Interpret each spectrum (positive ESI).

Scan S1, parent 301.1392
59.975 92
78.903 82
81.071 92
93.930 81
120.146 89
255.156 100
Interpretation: Ion formula probably C16H22NaO4+. This scan alone may not settle the call. It comes off at 21.3 min.

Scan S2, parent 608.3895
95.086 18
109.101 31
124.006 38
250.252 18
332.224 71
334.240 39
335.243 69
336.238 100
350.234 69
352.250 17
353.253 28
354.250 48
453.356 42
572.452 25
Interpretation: Ion formula C30H59NO9P+; adduct and structure open. Class: Glycerophospholipids. This scan alone may not settle the call. Confidence 0.97. It comes off at 21.4 min.
Peaks:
453.356 C27H49O5+ (C3H10NO4P lost)
336.238 C16H34NO6+
335.243 C17H35O6+
250.252 C17H32N+
109.101 C8H13+
95.086 C7H11+

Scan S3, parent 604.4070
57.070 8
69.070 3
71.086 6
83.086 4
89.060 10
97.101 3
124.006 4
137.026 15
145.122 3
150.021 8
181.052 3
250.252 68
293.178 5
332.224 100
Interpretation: By mass alone: 89.060 C4H9O2+, 71.086 C5H11+, 57.070 C4H9+. No formula scored well. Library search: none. It comes off at 21.4 min.

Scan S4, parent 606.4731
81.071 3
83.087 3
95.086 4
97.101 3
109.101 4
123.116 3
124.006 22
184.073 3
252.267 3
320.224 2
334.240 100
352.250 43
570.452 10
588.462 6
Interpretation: C33H68NO6S+; most likely C33H67NO6S as [M+H]+. No structure assigned. Class: Fatty Acyls. Confidence 0.86. It comes off at 21.5 min.
Candidates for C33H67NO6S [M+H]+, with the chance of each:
0.07 CC(C)CCCCCCCCCCCC(O)C(=O)NC(CS(=O)(=O)O)C(O)CCCCCCCCCCCC(C)C (in silico)
0.04 CCCCCCCCCCCCCCC(O)C(=O)NC(CS(=O)(=O)O)C(O)CCCCCCCCCCCCCC
0.89 not listed
Peaks:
588.462 C33H66NO5S+ (H2O lost)
570.452 C33H64NO4S+ (2 H2O lost)
352.250 C17H38NO4S+
334.240 C17H36NO3S+
124.006 C2H6NO3S+
109.101 C8H13+
95.086 C7H11+

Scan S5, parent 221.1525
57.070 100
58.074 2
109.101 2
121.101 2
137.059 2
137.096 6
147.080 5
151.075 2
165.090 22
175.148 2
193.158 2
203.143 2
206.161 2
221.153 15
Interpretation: [M+H]+ of C14H20O2; best candidate, uncertain: 2,6-Di-tert-butyl-1,4-benzoquinone, CC(C)(C)C1=CC(=O)C=C(C(C)(C)C)C1=O. Confidence 0.60. It comes off at 21.5 min.
Candidates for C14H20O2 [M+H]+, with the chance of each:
0.60 2,6-Di-tert-butyl-1,4-benzoquinone, CC(C)(C)C1=CC(=O)C=C(C(C)(C)C)C1=O
0.13 CC(C)(C)C1=CC(=O)C(C(C)(C)C)=CC1=O
0.05 3,5-Di-tert-butyl-o-benzoquinone, CC(C)(C)C1=CC(=O)C(=O)C(C(C)(C)C)=C1
0.22 not listed
Peaks:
221.153 C14H21O2+ precursor
165.090 C10H13O2+ (C4H8 lost)
147.080 C10H11O+ (C4H10O lost)
137.096 C9H13O+ (C5H8O lost)
57.070 C4H9+ (C10H12O2 lost)

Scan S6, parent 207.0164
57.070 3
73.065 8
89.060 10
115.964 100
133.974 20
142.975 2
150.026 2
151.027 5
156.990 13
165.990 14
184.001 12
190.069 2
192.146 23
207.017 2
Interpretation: Likely inorganic or metal-containing ion. Confidence 0.80. It comes off at 21.5 min.

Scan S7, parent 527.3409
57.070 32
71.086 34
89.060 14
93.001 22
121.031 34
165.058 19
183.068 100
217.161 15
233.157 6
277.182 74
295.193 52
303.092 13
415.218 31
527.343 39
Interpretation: Ion formula probably C26H55O6S2+. Confidence 0.51. It comes off at 21.5 min.
Peaks:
527.343 C26H55O6S2+ precursor
415.218 C18H39O6S2+ (C8H16 lost)
303.092 C10H23O6S2+
295.193 C14H31O4S+
277.182 C14H29O3S+
233.157 C12H25O2S+
217.161 C12H25OS+
183.068 C6H15O4S+
165.058 C6H13O3S+
121.031 C4H9O2S+
93.001 C2H5O2S+
71.086 C5H11+
57.070 C4H9+

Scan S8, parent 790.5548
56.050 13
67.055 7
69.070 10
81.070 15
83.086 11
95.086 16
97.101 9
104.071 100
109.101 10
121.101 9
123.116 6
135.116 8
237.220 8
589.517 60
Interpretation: Likely the lipid PS 36:1 (C42H80NO10P, [M+H]+). Confidence 0.85. It comes off at 21.5 min.
Peaks:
589.517 C38H69O4+
237.220 C16H29O+
135.116 C10H15+
123.116 C9H15+
121.101 C9H13+
109.101 C8H13+
104.071 C4H10NO2+
97.101 C7H13+
95.086 C7H11+
83.086 C6H11+
81.070 C6H9+
69.070 C5H9+
67.055 C5H7+
56.050 C3H6N+

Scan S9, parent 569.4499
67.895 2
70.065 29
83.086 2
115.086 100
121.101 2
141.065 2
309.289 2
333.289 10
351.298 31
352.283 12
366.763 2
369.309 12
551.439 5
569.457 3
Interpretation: C32H61N2O6+; most likely C32H60N2O6 as [M+H]+. No structure assigned. Class: Carboxylic acids and derivatives. Confidence 0.77. It comes off at 21.5 min.
Peaks:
569.457 C32H61N2O6+ precursor
369.309 C21H41N2O3+
333.289 C21H37N2O+
115.086 C5H11N2O+
70.065 C4H8N+

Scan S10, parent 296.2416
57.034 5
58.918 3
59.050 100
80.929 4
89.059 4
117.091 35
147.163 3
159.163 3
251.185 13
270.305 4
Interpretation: C14H34NO5+; most likely C14H30O5 as [M+NH4]+. No structure assigned. Confidence 0.71. It comes off at 21.6 min.
Candidates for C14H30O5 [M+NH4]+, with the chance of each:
0.27 CCOCC(C)OCC(C)OCC(C)OCC(C)O
0.08 2-[2-[2-(2-ethoxypropoxy)propoxy]propoxy]propan-1-ol, CCOC(C)COC(C)COC(C)COC(C)CO
0.03 CCOCCCOCCCOCCCOCCCO (in silico)
0.62 not listed
Peaks:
251.185 C12H27O5+ (C2H7N lost)
117.091 C6H13O2+ (C8H21NO3 lost)
89.059 C4H9O2+
59.050 C3H7O+
57.034 C3H5O+

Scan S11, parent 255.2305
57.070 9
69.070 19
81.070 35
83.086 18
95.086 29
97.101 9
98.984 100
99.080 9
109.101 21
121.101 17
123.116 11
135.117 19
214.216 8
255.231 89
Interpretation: Ion formula C16H31O2+; adduct and structure open. Confidence 1.00. It comes off at 21.7 min.
Peaks:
255.231 C16H31O2+ precursor
135.117 C10H15+ (C6H16O2 lost)
123.116 C9H15+ (C7H16O2 lost)
121.101 C9H13+ (C7H18O2 lost)
109.101 C8H13+ (C8H18O2 lost)
99.080 C6H11O+ (C10H20O lost)
97.101 C7H13+ (C9H18O2 lost)
95.086 C7H11+ (C9H20O2 lost)
83.086 C6H11+ (C10H20O2 lost)
81.070 C6H9+ (C10H22O2 lost)
69.070 C5H9+ (C11H22O2 lost)
57.070 C4H9+ (C12H22O2 lost)

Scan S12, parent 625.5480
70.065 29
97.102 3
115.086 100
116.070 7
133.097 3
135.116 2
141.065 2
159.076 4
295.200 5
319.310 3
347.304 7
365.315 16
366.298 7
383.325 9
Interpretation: C37H73N2O5+; most likely C37H72N2O5 as [M+H]+. No structure assigned. Confidence 0.99. It comes off at 21.7 min.
Candidates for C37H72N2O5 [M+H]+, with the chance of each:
0.19 Ornithine-containing lipid, CC(C)CCCCCCCCCCCC(=O)OC(CCCCCCCCCCCC(C)C)CC(=O)NC(CCCN)C(=O)O
0.05 CCCCCCCCCCCCCCC(CC(=O)NC(CCCN)C(=O)O)OC(=O)CCCCCCCCCCCC(C)C (in silico)
0.76 not listed
Peaks:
383.325 C22H43N2O3+
365.315 C22H41N2O2+
295.200 C16H27N2O3+
116.070 C5H10NO2+
115.086 C5H11N2O+
70.065 C4H8N+

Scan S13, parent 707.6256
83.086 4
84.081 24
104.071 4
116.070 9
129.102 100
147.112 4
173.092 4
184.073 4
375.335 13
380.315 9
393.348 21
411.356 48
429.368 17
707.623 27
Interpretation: Ion formula probably C43H83N2O5+. Confidence 0.78. It comes off at 21.7 min.
Peaks:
707.623 C43H83N2O5+ precursor
429.368 C24H49N2O4+
411.356 C24H47N2O3+
393.348 C24H45N2O2+
380.315 C23H42NO3+
173.092 C7H13N2O3+
147.112 C6H15N2O2+
129.102 C6H13N2O+
116.070 C5H10NO2+
84.081 C5H10N+

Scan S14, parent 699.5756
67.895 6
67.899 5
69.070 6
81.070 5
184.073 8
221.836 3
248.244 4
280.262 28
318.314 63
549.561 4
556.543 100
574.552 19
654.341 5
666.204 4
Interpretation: By mass alone: 81.070 C6H9+, 69.070 C5H9+. No formula scored well. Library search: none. It comes off at 21.7 min.

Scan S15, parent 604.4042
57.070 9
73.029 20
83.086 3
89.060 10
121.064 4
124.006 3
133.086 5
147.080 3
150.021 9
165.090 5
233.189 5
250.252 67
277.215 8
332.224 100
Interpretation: Ion formula probably C31H58NO10+. This scan alone may not settle the call. It comes off at 21.8 min.

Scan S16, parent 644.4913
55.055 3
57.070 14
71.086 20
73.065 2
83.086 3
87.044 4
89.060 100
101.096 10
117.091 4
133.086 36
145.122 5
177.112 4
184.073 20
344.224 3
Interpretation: [M+NH4]+ of C32H66O11; a weak lead is CCCCCCCCCCCCOCCOCCOCCOCCOCCOCCOCCOCCOCCOCCO or something close to it. Class: Organooxygen compounds. Confidence 0.51. It comes off at 21.8 min.
Candidates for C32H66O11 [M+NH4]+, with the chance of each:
0.51 CCCCCCCCCCCCOCCOCCOCCOCCOCCOCCOCCOCCOCCOCCO
0.49 not listed
Peaks:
184.073 C9H12O4+•
145.122 C8H17O2+
133.086 C6H13O3+
117.091 C6H13O2+
101.096 C6H13O+
89.060 C4H9O2+
71.086 C5H11+
57.070 C4H9+

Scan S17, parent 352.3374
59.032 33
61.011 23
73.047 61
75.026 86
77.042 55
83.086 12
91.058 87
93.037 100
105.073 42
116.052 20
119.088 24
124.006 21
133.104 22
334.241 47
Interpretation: By mass alone: 83.086 C6H11+. No formula scored well. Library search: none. It comes off at 21.8 min.

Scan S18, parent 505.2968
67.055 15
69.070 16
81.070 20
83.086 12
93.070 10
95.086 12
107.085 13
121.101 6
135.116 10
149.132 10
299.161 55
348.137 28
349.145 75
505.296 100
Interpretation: By mass alone: 149.132 C11H17+, 135.116 C10H15+, 121.101 C9H13+, 107.085 C8H11+, 95.086 C7H11+, 93.070 C7H9+, 83.086 C6H11+, 81.070 C6H9+, 69.070 C5H9+, 67.055 C5H7+. No formula scored well. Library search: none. It comes off at 21.9 min.

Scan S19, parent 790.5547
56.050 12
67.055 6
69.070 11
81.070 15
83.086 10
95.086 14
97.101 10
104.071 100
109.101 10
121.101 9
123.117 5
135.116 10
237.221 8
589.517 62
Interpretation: Likely the lipid PS 36:1 (C42H80NO10P, [M+H]+). Confidence 0.85. It comes off at 21.9 min.
Peaks:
589.517 C38H69O4+
237.221 C16H29O+
135.116 C10H15+
123.117 C9H15+
121.101 C9H13+
109.101 C8H13+
104.071 C4H10NO2+
97.101 C7H13+
95.086 C7H11+
83.086 C6H11+
81.070 C6H9+
69.070 C5H9+
67.055 C5H7+
56.050 C3H6N+

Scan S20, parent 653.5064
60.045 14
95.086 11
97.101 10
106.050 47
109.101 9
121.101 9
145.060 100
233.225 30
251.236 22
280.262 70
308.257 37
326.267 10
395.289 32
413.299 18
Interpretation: [M+H]+ of C37H68N2O7; a weak lead is CCCCCC=CCCCCCCCC(=O)OC(CCCCCCCC)CCCCCCCC(=O)NCC(=O)NC(CO)C(=O)O or something close to it. Class: Carboxylic acids and derivatives. Confidence 0.53. It comes off at 21.9 min.
Candidates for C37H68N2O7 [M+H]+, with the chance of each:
0.30 CC(C)CCCCCCCC=CCCC(=O)OC(CCCCCCCCCCCC(C)C)CC(=O)NCC(=O)NC(CO)C(=O)O
0.08 CCCCCC=CCCCCCCCC(=O)OC(CCCCCCCC)CCCCCCCC(=O)NCC(=O)NC(CO)C(=O)O
0.62 not listed
Peaks:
413.299 C22H41N2O5+
395.289 C22H39N2O4+
308.257 C19H34NO2+
280.262 C18H34NO+
251.236 C17H31O+
233.225 C17H29+
145.060 C5H9N2O3+
121.101 C9H13+
109.101 C8H13+
106.050 C3H8NO3+
97.101 C7H13+
95.086 C7H11+
60.045 C2H6NO+

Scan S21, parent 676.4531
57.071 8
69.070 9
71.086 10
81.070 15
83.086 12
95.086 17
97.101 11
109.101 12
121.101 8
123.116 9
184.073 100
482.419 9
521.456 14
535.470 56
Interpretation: By mass alone: 123.116 C9H15+, 121.101 C9H13+, 109.101 C8H13+, 97.101 C7H13+, 95.086 C7H11+, 83.086 C6H11+, 81.070 C6H9+, 71.086 C5H11+, 69.070 C5H9+. No formula scored well. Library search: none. It comes off at 21.9 min.

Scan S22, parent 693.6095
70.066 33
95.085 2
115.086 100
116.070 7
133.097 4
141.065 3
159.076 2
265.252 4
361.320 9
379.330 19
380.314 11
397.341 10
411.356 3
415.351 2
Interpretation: C42H81N2O5+; most likely C42H80N2O5 as [M+H]+. No structure assigned. Class: Carboxylic acids and derivatives. Confidence 0.98. It comes off at 21.9 min.
Candidates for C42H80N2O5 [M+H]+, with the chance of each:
0.24 CCCCCCCCCCCCCCCC(CC(=O)NC(CCCN)C(=O)O)OC(=O)CCCCCCCCCC1CC1CCCCCC
0.03 CCCCCCCCCC=CCCCCCCCC(=O)OC(CCCCCCCCC)CCCCCCCC(=O)NC(CCCN)C(=O)O
0.03 CCCCCCCCC=CCCCCCCCCC(=O)OC(CCCCCCCCCCCCCCC)CC(=O)NC(CCCN)C(=O)O (in silico)
0.70 not listed
Peaks:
397.341 C23H45N2O3+
380.314 C23H42NO3+
379.330 C23H43N2O2+
361.320 C23H41N2O+
133.097 C5H13N2O2+
116.070 C5H10NO2+
115.086 C5H11N2O+
70.066 C4H8N+

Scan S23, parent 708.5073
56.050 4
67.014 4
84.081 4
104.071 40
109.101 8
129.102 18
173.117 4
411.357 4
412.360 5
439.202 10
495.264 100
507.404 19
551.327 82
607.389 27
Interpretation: By mass alone: 129.102 C6H13N2O+, 109.101 C8H13+, 104.071 C4H10NO2+. No formula scored well. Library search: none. It comes off at 21.9 min.

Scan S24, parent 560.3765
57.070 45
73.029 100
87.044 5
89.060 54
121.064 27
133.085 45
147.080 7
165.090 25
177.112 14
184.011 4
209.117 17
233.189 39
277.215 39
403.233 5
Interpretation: C29H54NO9+; most likely C29H50O9 as [M+NH4]+. No structure assigned. Class: Benzene and substituted derivatives. Confidence 0.83. It comes off at 21.9 min.
Candidates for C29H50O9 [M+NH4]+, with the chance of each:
0.16 CC(C)(C)CC(C)(C)c1ccc(OCCOCCOCCOCCOCCOCCOCCOC=O)cc1 (in silico)
0.84 not listed
Peaks:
403.233 C20H35O8+ (C9H19NO lost)
277.215 C18H29O2+
233.189 C16H25O+
209.117 C12H17O3+
177.112 C8H17O4+
165.090 C10H13O2+
147.080 C10H11O+
133.085 C6H13O3+
121.064 C8H9O+
89.060 C4H9O2+
87.044 C4H7O2+
73.029 C3H5O2+
57.070 C4H9+

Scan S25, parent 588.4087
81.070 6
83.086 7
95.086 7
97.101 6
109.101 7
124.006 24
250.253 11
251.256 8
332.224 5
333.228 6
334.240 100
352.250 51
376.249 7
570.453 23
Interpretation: By mass alone: 109.101 C8H13+, 97.101 C7H13+, 95.086 C7H11+, 83.086 C6H11+, 81.070 C6H9+. No formula scored well. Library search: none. It comes off at 21.9 min.

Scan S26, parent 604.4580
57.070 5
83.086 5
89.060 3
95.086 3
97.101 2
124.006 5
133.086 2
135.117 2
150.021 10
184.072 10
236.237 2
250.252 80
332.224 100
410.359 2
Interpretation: C33H66NO6S+; most likely C33H65NO6S as [M+H]+. No structure assigned. Confidence 0.88. It comes off at 21.9 min.
Candidates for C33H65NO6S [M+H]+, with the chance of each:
0.19 CC(C)CCCCCCCCCC=CC(O)C(CS(=O)(=O)O)NC(=O)C(O)CCCCCCCCCCCC(C)C (in silico)
0.07 CCCCCCCCCCCCC=CC(O)C(CS(=O)(=O)O)NC(=O)C(O)CCCCCCCCCCCCCC
0.74 not listed
Peaks:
332.224 C17H34NO3S+
250.252 C17H32N+
184.072 C9H12O4+•
150.021 C4H8NO3S+
124.006 C2H6NO3S+
83.086 C6H11+
57.070 C4H9+

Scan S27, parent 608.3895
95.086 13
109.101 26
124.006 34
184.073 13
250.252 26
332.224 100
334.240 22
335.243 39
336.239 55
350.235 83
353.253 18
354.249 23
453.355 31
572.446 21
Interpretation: Ion formula C30H59NO9P+; adduct and structure open. This scan alone may not settle the call. It comes off at 21.9 min.

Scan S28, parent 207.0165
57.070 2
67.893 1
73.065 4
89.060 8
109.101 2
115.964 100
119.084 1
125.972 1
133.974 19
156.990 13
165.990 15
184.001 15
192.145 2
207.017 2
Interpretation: Likely inorganic or metal-containing ion. Confidence 0.80. It comes off at 21.9 min.

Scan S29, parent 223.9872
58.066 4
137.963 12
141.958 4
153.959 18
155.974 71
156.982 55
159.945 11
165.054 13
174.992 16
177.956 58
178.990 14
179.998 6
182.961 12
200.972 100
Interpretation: Likely inorganic or metal-containing ion. Confidence 0.80. It comes off at 22.0 min.

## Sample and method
Source: Planococcus maritimus
Acquired on: Q Exactive Plus
Preparation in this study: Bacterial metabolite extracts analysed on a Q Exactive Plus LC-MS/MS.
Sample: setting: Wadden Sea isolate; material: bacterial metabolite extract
Project: microbeMASST submission MPI Bremen
